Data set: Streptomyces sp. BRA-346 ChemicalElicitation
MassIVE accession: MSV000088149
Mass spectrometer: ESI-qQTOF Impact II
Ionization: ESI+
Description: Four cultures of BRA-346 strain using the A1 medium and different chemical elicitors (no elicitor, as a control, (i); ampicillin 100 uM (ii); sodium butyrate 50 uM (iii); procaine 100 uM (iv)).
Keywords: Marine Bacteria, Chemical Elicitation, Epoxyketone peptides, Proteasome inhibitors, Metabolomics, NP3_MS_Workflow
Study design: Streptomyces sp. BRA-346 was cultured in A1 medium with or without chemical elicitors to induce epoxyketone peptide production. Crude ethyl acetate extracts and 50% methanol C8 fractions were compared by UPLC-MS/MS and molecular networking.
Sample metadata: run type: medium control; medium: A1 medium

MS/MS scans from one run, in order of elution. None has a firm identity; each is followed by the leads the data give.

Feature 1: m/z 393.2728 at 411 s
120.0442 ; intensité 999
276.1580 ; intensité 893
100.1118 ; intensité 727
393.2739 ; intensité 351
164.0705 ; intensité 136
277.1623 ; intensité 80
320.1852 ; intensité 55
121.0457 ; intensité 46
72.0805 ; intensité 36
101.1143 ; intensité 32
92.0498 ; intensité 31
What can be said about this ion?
Small ions: 100.1118 C6H14N+. Candidate ion formulas, none certain: C22H37N2O4+ (83% of fragment height). Top candidate: [M+H]+ of C22H36N2O4.

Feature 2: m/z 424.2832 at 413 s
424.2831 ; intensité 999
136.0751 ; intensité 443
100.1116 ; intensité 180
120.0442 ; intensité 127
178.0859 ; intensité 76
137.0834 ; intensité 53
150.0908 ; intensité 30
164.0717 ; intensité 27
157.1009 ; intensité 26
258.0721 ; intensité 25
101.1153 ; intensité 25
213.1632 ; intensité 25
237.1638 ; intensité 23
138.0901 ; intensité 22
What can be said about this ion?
Small ions: 157.1009 C12H13+, 100.1116 C6H14N+. Candidate ion formulas, none certain: C27H38NO3+ (79% of fragment height). Top candidate: [M+H]+ of C27H37NO3.

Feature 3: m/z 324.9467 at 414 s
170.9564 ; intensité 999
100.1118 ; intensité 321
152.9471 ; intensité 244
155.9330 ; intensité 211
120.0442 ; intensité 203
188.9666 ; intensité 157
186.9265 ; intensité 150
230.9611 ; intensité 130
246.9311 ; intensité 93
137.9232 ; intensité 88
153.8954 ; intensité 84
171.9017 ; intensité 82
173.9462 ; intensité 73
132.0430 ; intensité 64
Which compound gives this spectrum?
Reads as inorganic or metal-containing ion. Estimated probability 0.80.

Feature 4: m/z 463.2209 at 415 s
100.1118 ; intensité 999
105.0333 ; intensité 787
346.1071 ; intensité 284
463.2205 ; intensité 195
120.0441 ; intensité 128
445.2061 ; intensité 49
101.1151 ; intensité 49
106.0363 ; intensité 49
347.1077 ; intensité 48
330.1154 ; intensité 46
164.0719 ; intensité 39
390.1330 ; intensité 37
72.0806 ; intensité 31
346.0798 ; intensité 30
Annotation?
Likely formula C27H30N2O5 ([M+H]+, ion C27H31N2O5+). Estimated probability 0.71.

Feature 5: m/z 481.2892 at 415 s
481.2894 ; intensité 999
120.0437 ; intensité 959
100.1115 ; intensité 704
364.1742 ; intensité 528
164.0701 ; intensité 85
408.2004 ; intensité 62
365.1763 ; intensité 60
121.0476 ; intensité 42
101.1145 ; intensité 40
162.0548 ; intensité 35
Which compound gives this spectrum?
Small ions: 100.1115 C6H14N+. Candidate ion formulas, none certain: C25H41N2O7+ (88% of fragment height).

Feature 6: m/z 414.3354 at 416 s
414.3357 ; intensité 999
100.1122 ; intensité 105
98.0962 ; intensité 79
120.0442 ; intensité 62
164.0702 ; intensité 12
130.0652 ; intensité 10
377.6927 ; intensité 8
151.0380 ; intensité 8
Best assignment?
Fragments: 100.1122 C6H14N+, 98.0962 C6H12N+. Best ion formula, uncertain: C27H44NO2+. Estimated probability 0.51.
Possible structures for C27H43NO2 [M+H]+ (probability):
CCCCCc1cc(OCCCCCCN)c2c(c1)OC(C)(C)C1CC=C(C)CC21 (0.13)
CCCCCc1cc(OCCCCCCN)c2c(c1)OC(C)(C)C1CCC(C)=CC21 (0.03)
other (0.84)

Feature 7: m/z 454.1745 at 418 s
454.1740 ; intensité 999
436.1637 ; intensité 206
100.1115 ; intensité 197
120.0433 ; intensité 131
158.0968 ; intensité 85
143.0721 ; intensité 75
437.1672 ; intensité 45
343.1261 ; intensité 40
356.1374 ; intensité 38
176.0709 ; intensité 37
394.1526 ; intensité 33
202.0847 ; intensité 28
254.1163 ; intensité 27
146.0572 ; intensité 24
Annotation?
Losses from the precursor: H2O to 436.1637, C2H4O2 to 394.1526. Small ions: 158.0968 C11H12N+, 100.1115 C6H14N+.

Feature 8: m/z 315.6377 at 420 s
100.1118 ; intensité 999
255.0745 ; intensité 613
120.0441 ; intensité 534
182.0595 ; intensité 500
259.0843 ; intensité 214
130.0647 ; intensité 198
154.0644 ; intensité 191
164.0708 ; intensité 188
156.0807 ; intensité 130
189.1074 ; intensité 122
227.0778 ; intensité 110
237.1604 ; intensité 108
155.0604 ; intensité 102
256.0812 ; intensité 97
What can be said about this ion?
Small ions: 100.1118 C6H14N+.
